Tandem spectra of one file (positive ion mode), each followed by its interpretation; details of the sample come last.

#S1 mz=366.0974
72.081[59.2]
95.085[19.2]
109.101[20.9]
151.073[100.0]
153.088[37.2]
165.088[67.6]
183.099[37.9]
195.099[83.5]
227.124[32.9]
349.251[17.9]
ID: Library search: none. Formula: undetermined. Low-mass fragments fit 109.101 C8H13+, 95.085 C7H11+, 72.081 C4H10N+. RT 52 s.

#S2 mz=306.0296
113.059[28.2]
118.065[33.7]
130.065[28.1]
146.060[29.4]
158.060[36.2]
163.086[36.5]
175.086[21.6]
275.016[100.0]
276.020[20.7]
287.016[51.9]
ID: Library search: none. Formula: undetermined. Low-mass fragments fit 118.065 C8H8N+. RT 56 s.

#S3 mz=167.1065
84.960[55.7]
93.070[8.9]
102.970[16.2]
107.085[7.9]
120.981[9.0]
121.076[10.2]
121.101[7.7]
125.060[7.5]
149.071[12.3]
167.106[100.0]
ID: Ion C10H15O2+, likely [M+H]+ of C10H14O2; structure open. RT 51 s.

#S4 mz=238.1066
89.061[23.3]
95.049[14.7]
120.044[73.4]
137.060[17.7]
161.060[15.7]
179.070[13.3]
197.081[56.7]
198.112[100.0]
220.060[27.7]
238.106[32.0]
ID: Assigned ions: 197.081 C10H13O4+, 137.060 C8H9O2+, 120.044 C7H6NO+. Best ion formula, uncertain: C12H16NO4+. Estimated probability 0.64. RT 48 s.

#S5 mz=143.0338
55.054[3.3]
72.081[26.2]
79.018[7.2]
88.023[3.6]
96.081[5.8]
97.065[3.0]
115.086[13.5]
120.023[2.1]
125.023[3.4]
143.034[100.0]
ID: Main product ions: 125.023 C6H5O3+, 79.018 C5H3O+, 55.054 C4H7+. Ion C6H7O4+, likely [M+H]+ of C6H6O4; structure open. RT 49 s.

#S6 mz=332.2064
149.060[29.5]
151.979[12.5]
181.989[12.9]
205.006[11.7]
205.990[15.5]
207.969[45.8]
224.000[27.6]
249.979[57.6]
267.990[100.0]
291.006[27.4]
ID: Best ion formula, uncertain: C16H30NO6+. This scan alone may not settle the call. Much of the strong signal is not assigned to this ion. RT 57 s.

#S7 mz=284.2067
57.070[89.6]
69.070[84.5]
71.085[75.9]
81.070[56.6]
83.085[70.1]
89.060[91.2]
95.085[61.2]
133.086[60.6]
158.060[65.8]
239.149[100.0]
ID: Main product ions: 239.149 C10H23O6+, 89.060 C4H9O2+, 83.085 C6H11+, 71.085 C5H11+, 69.070 C5H9+, 57.070 C4H9+. Ion C12H30NO6+, likely [M+NH4]+ of C12H26O6; structure open. Estimated probability 0.84. RT 47 s.
Candidates for C12H26O6 [M+NH4]+, with the chance of each: 3,6,9,12,15-Pentaoxaheptadecan-1-ol, CCOCCOCCOCCOCCOCCO, p=0.10 | none of these, p=0.90

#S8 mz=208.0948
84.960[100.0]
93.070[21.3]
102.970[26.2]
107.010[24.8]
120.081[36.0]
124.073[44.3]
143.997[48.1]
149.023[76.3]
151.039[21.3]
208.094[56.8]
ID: Best ion formula, uncertain: C9H15NNaO3+. Another ion of the same compound would help confirm this. RT 51 s.

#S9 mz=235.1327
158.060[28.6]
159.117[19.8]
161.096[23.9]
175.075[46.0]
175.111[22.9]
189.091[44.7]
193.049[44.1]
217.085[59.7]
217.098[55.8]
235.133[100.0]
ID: Fragment formulas: 189.091 C12H13O2+, 175.075 C11H11O2+, 161.096 C11H13O+. The ion is C14H19O3+. Estimated probability 1.00. RT 50 s.

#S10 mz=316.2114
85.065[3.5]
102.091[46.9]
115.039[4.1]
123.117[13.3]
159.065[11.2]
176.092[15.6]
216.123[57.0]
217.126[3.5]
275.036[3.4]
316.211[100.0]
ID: Tentatively COC(=O)CCC(=O)OCCN1C(C)(C)CC(O)CC1(C)C (C16H29NO5, [M+H]+). Likely class: Fatty Acyls. Estimated probability 0.61. RT 48 s.
Candidates for C16H29NO5 [M+H]+, with the chance of each: COC(=O)CCC(=O)OCCN1C(C)(C)CC(O)CC1(C)C, p=0.61 | C=C(CC(=O)OC)OOCCN1C(C)(C)CC(O)CC1(C)C, p=0.07 | COC(=O)CCC(=O)OCCN1C(C)(C)CCC(O)C1(C)C, p=0.05 | none of these, p=0.27

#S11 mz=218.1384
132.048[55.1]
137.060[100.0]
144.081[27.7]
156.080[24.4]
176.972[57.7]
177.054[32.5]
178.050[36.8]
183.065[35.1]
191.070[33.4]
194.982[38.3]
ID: The ion is C10H20NO4+. Much of the strong signal is not assigned to this ion. RT 52 s.

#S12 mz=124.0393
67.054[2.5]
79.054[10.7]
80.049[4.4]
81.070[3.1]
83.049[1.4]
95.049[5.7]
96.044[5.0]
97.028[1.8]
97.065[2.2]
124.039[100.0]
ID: The ion is C6H6NO2+. This scan alone may not settle the call. RT 48 s.

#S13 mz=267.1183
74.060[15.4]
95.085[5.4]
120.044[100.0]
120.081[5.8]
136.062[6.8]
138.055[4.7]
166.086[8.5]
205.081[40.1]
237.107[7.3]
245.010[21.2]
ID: Best ion formula, uncertain: C8H16N6NaO3+. This scan alone may not settle the call. Estimated probability 0.74. RT 52 s.
Candidates for C8H16N6O3 [M+Na]+, with the chance of each: COCN(COC)c1nc(N)nc(NCO)n1, p=0.29 | COCNc1nc(NCO)nc(NCOC)n1, p=0.06 | COCNc1nc(N)nc(N(CO)COC)n1, p=0.03 | none of these, p=0.62

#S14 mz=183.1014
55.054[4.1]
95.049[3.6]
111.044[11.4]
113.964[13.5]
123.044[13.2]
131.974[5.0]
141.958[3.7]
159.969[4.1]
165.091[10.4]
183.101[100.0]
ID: Fragments: 165.091 C10H13O2+, 123.044 C7H7O2+, 111.044 C6H7O2+, 95.049 C6H7O+, 55.054 C4H7+. Ion C10H15O3+, likely [M+H]+ of C10H14O3; structure open. Estimated probability 0.87. RT 57 s.

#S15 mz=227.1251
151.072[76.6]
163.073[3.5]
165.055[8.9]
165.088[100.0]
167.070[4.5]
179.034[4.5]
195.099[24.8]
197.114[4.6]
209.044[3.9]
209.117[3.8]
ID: Best ion formula, uncertain: C8H15N6O2+. Another ion of the same compound would help confirm this. Estimated probability 0.63. RT 52 s.

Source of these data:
Organism or sample type: Alternaria
MS platform: Q Exactive
Run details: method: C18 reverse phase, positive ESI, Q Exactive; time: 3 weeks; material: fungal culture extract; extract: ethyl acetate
Study: Chemical and Genetic Fungal Diversity
Tags: LCMS, ALTERNARIA
